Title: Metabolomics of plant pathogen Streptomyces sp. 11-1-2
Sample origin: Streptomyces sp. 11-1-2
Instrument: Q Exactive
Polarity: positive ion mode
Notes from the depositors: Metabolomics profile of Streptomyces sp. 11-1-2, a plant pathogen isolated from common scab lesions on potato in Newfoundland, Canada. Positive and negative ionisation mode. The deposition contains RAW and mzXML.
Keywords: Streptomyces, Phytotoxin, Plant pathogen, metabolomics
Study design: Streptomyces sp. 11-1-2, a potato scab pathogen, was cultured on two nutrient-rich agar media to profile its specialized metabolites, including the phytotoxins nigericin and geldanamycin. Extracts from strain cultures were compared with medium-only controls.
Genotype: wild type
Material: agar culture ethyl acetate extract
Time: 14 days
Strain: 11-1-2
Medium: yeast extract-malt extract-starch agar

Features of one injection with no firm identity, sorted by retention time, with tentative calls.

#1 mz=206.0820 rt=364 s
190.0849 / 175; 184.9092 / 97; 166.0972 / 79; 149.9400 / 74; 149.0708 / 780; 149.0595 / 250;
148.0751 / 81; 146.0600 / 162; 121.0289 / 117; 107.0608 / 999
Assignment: Precursor loses C2H4O2 to 146.0600. Low-mass fragments fit 146.0600 C9H8NO+. Formula: undetermined. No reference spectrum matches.

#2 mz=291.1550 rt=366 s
263.1030 / 94; 235.1079 / 62; 168.0655 / 406; 138.0554 / 59 C7H8NO2+; 136.0618 / 405; 126.0551 / 999 C6H8NO2+;
96.0448 / 210 C5H6NO+; 86.0608 / 46 C4H8NO+; 84.0449 / 422 C4H6NO+; 70.0658 / 178 C4H8N+
Assignment: Tentative composition C12H23N2O6+.

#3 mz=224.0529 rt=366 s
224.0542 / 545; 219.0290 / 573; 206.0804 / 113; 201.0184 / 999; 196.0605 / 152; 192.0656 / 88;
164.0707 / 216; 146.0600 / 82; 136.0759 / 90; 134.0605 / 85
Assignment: Tentative composition C8H11NNaO5+. Another ion of the same compound would help confirm this. Some main peaks are unassigned, so the spectrum may be mixed.

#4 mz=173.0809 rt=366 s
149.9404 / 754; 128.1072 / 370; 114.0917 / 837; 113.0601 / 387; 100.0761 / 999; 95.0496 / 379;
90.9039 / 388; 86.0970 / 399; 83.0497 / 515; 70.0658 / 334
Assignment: Precursor loses C2H4O2 to 113.0601. Low-mass fragments fit 113.0601 C6H9O2+, 100.0761 C5H10NO+, 95.0496 C6H7O+, 83.0497 C5H7O+. Formula: undetermined. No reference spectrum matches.

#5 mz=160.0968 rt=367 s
142.0499 / 165; 124.0395 / 203; 114.0553 / 205 C5H8NO2+ (C2H6O lost); 113.0236 / 61; 112.0397 / 100 C5H6NO2+ (C2H8O lost); 100.0762 / 999 C5H10NO+ (C2H4O2 lost);
98.0605 / 77 C5H8NO+ (C2H6O2 lost); 97.0289 / 82 C5H5O2+ (C2H9NO lost); 96.0449 / 514 C5H6NO+ (C2H8O2 lost); 88.0399 / 69 C3H6NO2+ (C4H8O lost)
Assignment: C7H14NO3+; most likely C7H13NO3 as [M+H]+. No structure assigned.
Possible structures for C7H13NO3 [M+H]+ (probability): C2:0 N-Acyl 5-aminovaleric acid, CC(=O)NCCCCC(=O)O, p=0.10; something else, p=0.90

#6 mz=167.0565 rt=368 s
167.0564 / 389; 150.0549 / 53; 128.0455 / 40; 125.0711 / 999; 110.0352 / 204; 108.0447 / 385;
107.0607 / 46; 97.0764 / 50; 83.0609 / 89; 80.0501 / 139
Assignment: Composition C6H7N4O2+; not identified further. A better scan would help confirm this.

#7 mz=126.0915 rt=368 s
126.0915 / 152 C7H12NO+ (precursor); 109.0651 / 44 C7H9O+ (NH3 lost); 108.0448 / 47; 98.0605 / 48 C5H8NO+ (C2H4 lost); 84.9602 / 82; 84.0813 / 124 C5H10N+ (C2H2O lost);
84.0450 / 999 C4H6NO+ (C3H6 lost); 83.0861 / 51 C6H11+ (HNCO lost); 81.0705 / 71 C6H9+ (CH3NO lost); 80.0581 / 30
Assignment: C7H12NO+; most likely C7H11NO as [M+H]+. No structure assigned.

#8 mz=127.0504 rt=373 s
127.0503 / 999 C5H7N2O2+ (precursor); 110.0239 / 356 C5H4NO2+ (NH3 lost); 109.0400 / 98 C5H5N2O+ (H2O lost); 109.0290 / 15; 84.0449 / 103 C4H6NO+ (HNCO lost); 82.0293 / 28 C4H4NO+ (CH3NO lost);
81.0341 / 7
Assignment: [M+H]+ of C5H6N2O2, probably Thymine, Cc1cnc(O)nc1O. Likely class: Diazines.
Possible structures for C5H6N2O2 [M+H]+ (probability): Thymine, Cc1cnc(O)nc1O, p=0.75; something else, p=0.25

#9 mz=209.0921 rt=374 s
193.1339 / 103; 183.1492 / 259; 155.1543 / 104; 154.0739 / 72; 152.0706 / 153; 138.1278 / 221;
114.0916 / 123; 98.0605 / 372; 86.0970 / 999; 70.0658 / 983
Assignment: Tentative composition C10H13N2O3+.

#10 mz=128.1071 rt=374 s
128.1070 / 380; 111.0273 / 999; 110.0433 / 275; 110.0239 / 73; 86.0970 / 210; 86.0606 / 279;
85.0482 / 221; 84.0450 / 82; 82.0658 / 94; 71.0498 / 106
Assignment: Composition C7H14NO+; not identified further. A better scan would help confirm this.

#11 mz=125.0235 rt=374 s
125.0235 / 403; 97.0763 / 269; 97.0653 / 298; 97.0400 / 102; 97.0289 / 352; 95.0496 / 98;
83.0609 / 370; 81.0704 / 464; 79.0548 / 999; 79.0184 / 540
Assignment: Tentative composition C6H5O3+. Another ion of the same compound would help confirm this.

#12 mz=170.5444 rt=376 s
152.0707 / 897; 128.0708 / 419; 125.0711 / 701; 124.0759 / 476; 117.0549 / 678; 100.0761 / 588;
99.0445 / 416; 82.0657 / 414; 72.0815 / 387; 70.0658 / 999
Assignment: Formula: undetermined. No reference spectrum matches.

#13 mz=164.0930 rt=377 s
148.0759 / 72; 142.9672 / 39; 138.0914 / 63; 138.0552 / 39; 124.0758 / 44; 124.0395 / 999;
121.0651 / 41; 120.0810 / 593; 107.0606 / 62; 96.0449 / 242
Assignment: Low-mass fragments fit 120.0810 C8H10N+, 107.0606 C6H7N2+, 96.0449 C5H6NO+. Often a marker: 120.0810 (phenylalanine immonium); isomers are possible. Formula: undetermined. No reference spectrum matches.

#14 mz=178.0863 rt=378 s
162.0913 / 112; 138.0916 / 98; 138.0550 / 144 C7H8NO2+ (C3H4 lost); 135.0555 / 69; 134.0964 / 71 C9H12N+ (CO2 lost); 134.0602 / 71 C8H8NO+ (C2H4O lost);
121.0650 / 999 C8H9O+ (C2H3NO lost); 110.0603 / 74 C6H8NO+ (C4H4O lost); 93.0704 / 59 C7H9+ (C3H3NO2 lost); 91.0547 / 71 C7H7+ (C3H5NO2 lost)
Assignment: [M+H-H2O]+ of C10H13NO3; a weak lead is N-Acetyldopamine, CC(=O)NCCc1ccc(O)c(O)c1 or something close to it.
Possible structures for C10H13NO3 [M+H-H2O]+ (probability): N-Acetyldopamine, CC(=O)NCCc1ccc(O)c(O)c1, p=0.31; 2-hydroxy-N-[2-(4-hydroxyphenyl)ethyl]acetamide, O=C(CO)NCCc1ccc(O)cc1 (in silico), p=0.03; something else, p=0.66

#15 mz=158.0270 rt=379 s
158.0271 / 999 C6H8NO2S+ (precursor); 140.0706 / 125; 140.0340 / 12; 140.0167 / 24 C6H6NOS+ (H2O lost); 125.0026 / 17; 113.0297 / 129;
112.0760 / 17; 112.0219 / 88 C5H6NS+ (CH2O2 lost); 98.0605 / 10 C5H8NO+ (COS lost); 97.0080 / 9
Assignment: [M+H]+ of C6H7NO2S; best candidate, uncertain: Cc1ncsc1CC(=O)O.
Possible structures for C6H7NO2S [M+H]+ (probability): Cc1ncsc1CC(=O)O, p=0.68; something else, p=0.32
